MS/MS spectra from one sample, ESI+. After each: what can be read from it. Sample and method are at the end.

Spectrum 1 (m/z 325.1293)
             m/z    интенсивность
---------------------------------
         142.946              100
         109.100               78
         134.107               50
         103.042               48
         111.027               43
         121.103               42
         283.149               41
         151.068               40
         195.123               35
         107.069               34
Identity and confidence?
No annotation. RT = 36.4 min

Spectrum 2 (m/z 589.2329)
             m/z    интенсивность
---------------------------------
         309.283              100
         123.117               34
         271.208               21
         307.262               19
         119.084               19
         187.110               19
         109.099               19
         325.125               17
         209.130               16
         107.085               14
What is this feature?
By mass alone: 123.117 C9H15+. RT = 36.2 min

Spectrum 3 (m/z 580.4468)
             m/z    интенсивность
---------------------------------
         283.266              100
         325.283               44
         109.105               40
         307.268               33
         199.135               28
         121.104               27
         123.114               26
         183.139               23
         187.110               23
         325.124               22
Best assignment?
No confident match or formula. RT = 36.4 min

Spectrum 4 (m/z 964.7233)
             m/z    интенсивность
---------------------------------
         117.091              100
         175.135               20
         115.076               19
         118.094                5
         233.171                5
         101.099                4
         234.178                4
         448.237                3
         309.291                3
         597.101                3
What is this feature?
By mass alone: 117.091 C6H13O2+, 115.076 C6H11O2+. RT = 35.7 min

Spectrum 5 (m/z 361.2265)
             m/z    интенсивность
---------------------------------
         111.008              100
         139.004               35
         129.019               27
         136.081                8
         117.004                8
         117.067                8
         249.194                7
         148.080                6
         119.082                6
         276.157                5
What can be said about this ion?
By mass alone: 119.082 C4H11N2O2+, 111.008 C5H3O3+. RT = 35.4 min

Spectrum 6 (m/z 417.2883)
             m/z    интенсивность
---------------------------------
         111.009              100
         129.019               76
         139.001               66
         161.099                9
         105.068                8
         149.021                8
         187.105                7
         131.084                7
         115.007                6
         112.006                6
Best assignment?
By mass alone: 129.019 C5H5O4+. RT = 34.5 min

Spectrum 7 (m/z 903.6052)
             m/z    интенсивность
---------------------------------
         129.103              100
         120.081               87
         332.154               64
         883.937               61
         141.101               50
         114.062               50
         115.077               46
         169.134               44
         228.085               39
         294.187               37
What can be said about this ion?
By mass alone: 169.134 C9H17N2O+, 129.103 C6H13N2O+, 120.081 C8H10N+. RT = 38.2 min

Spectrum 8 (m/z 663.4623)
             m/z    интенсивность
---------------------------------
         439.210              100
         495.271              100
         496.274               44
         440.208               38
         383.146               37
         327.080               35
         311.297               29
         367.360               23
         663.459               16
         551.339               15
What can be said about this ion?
Unassigned. RT = 36.7 min

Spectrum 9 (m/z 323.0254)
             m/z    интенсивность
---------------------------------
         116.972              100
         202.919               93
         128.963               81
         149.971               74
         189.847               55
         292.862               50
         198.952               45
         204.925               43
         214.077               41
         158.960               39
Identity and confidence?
Likely inorganic or metal-containing ion. RT = 39.4 min

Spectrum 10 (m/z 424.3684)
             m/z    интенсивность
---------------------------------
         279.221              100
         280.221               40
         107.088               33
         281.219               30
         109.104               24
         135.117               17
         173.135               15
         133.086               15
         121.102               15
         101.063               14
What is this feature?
By mass alone: 135.117 C10H15+, 121.102 C9H13+. RT = 36.6 min

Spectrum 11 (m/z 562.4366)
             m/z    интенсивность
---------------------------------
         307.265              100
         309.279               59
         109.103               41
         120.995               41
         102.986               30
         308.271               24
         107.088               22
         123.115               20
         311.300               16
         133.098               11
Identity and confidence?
By mass alone: 133.098 C5H13N2O2+. RT = 34.6 min

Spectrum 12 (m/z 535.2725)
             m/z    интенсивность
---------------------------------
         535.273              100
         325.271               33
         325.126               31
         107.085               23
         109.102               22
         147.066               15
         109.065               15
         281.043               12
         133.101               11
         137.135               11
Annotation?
By mass alone: 147.066 C6H11O4+, 109.102 C8H13+. RT = 36.3 min

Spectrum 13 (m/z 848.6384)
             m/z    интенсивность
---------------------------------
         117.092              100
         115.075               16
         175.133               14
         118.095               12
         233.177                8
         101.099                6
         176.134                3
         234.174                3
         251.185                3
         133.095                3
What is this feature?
By mass alone: 117.092 C6H13O2+, 115.075 C6H11O2+. RT = 35.0 min

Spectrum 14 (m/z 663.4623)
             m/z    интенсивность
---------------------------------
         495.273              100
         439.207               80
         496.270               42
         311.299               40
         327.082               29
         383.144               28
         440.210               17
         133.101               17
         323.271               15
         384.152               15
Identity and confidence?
Unknown. RT = 35.9 min

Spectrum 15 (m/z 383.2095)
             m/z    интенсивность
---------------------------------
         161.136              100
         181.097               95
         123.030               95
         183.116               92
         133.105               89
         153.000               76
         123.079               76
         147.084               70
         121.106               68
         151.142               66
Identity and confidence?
Unassigned. RT = 35.3 min

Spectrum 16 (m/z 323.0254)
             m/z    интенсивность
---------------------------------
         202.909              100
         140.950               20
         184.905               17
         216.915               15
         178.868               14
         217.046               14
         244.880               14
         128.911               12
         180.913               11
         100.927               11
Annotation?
Likely inorganic or metal-containing ion. RT = 38.1 min

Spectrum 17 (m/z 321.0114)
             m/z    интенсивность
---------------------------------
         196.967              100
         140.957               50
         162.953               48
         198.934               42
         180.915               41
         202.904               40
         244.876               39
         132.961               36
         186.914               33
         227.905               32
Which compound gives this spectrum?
Likely inorganic or metal-containing ion. RT = 38.8 min

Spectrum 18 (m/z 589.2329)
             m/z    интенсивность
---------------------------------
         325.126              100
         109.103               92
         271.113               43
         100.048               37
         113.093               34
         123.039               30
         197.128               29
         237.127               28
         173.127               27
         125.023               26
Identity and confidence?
By mass alone: 125.023 C6H5O3+. RT = 35.1 min

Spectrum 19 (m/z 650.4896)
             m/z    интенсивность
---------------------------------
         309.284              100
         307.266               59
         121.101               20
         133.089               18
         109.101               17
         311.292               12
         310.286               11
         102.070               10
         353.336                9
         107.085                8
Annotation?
By mass alone: 109.101 C8H13+. RT = 35.1 min

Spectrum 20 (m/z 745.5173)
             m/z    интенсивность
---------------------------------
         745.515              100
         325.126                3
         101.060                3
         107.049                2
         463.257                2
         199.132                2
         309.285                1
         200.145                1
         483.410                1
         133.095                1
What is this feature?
By mass alone: 101.060 C5H9O2+. RT = 36.7 min

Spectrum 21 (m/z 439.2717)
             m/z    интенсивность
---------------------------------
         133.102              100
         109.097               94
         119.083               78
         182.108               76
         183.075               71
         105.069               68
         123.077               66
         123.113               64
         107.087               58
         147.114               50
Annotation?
Best ion formula, uncertain: C24H39O7+. Much of the strong signal is not assigned to this ion. RT = 34.6 min

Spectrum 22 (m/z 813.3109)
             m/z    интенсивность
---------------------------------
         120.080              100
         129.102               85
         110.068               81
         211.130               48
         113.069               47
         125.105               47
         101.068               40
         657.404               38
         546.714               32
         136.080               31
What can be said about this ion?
By mass alone: 129.102 C6H13N2O+. RT = 38.1 min

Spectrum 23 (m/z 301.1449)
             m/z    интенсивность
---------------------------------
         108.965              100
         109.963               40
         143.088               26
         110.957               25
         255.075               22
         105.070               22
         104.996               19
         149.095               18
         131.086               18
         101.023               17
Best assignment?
By mass alone: 131.086 C10H11+, 105.070 C8H9+. RT = 35.5 min

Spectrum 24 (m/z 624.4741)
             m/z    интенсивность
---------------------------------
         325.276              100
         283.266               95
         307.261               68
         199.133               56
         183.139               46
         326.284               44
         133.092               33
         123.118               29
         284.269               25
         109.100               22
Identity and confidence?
No confident match or formula. RT = 36.3 min

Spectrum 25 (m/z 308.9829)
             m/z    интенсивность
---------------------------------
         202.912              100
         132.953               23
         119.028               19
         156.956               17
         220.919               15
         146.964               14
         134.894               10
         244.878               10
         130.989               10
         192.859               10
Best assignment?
Likely inorganic or metal-containing ion. RT = 38.7 min

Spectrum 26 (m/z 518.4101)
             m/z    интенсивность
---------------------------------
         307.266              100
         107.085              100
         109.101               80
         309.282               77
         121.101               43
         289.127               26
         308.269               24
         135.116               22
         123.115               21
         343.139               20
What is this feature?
Unassigned. RT = 35.2 min

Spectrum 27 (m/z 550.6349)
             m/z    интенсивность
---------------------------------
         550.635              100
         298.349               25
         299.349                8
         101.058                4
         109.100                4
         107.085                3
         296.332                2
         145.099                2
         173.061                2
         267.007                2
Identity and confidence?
No confident match or formula. RT = 36.1 min

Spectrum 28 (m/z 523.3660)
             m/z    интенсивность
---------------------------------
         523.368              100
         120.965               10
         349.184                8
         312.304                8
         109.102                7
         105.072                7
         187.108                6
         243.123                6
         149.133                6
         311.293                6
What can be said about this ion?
By mass alone: 149.133 C11H17+, 109.102 C8H13+. RT = 34.8 min

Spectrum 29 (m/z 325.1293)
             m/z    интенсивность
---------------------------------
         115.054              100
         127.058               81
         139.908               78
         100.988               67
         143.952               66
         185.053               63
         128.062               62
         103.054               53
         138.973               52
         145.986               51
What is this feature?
Not annotated. RT = 34.9 min

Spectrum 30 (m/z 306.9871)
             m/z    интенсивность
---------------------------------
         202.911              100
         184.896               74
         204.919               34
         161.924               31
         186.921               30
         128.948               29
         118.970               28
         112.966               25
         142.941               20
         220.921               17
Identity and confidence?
Likely inorganic or metal-containing ion. RT = 38.4 min

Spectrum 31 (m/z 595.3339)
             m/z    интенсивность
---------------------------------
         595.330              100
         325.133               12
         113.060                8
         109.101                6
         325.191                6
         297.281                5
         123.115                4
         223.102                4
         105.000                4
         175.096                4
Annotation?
By mass alone: 113.060 C6H9O2+. RT = 36.0 min

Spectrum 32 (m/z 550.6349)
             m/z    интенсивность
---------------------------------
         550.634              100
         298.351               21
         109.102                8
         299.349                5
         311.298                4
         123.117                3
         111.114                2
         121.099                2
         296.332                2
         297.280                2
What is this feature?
By mass alone: 123.117 C9H15+, 109.102 C8H13+. RT = 35.6 min

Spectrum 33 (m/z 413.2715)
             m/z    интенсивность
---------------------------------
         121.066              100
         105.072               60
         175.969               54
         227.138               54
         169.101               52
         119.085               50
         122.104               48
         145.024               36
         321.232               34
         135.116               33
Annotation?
By mass alone: 121.066 C8H9O+. RT = 36.0 min

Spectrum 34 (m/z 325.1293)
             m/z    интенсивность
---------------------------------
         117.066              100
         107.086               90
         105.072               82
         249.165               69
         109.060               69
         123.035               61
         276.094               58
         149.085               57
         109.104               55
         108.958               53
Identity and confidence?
By mass alone: 117.066 C4H9N2O2+, 107.086 C8H11+. RT = 36.8 min

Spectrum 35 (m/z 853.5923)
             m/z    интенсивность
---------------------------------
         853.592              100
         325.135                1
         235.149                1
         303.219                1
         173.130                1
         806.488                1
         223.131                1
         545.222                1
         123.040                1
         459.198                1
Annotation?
Best ion formula, uncertain: C42H86NaO15+. This ion alone may not settle the call. RT = 35.0 min

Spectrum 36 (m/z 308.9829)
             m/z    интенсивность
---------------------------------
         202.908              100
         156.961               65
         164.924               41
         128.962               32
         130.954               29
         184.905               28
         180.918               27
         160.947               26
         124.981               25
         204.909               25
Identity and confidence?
Likely inorganic or metal-containing ion. RT = 39.1 min

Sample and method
Listed for the study as a whole: Human, Rat, Mouse, Monkey
Acquired on: 6530 QTOF/MS
Material: liver microsomes
Time: 4 h
Dataset: sildenafil citrate in vitro metabolism data at human, rat, mouse, monkey, dog microsome
